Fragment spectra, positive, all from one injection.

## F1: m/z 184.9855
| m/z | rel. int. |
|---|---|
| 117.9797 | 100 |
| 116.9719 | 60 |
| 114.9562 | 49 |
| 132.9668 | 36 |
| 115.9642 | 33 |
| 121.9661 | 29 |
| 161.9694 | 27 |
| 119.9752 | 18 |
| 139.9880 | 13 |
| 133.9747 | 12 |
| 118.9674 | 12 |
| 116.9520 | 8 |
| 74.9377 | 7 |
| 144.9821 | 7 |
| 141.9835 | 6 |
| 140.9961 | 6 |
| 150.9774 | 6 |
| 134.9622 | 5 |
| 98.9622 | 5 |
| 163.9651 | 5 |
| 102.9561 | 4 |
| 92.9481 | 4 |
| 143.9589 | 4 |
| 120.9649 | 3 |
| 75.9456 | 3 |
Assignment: Likely inorganic or metal-containing ion. Retention 6.2 min.

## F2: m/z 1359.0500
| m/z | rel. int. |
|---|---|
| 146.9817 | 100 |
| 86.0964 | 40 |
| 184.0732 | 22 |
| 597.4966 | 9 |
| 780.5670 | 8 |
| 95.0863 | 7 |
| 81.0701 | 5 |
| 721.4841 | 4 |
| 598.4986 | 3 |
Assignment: Low-mass fragments fit 95.0863 C7H11+, 86.0964 C5H12N+. Retention 6.1 min.

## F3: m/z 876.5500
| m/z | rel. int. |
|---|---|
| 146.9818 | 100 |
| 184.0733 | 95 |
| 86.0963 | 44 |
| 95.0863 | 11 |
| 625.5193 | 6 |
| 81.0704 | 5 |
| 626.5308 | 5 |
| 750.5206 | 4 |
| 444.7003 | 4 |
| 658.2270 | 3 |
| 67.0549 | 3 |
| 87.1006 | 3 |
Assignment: Best ion formula, uncertain: C50H80NNaO8P+. Class: Glycerophospholipids. Another ion of the same compound would help confirm this. Retention 6.2 min.
Assigned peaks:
- 146.9818 C2H5NaO4P+
- 95.0863 C7H11+
- 86.0963 C5H12N+
- 81.0704 C6H9+

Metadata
Source: Homo sapiens
MS platform: Q Exactive
Preparation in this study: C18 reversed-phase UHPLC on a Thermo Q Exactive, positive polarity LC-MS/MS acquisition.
Method: C18 RP-UHPLC, positive mode, Q Exactive
Material: blood plasma
Dataset: ONR HumanStudy
Keywords: Sleep
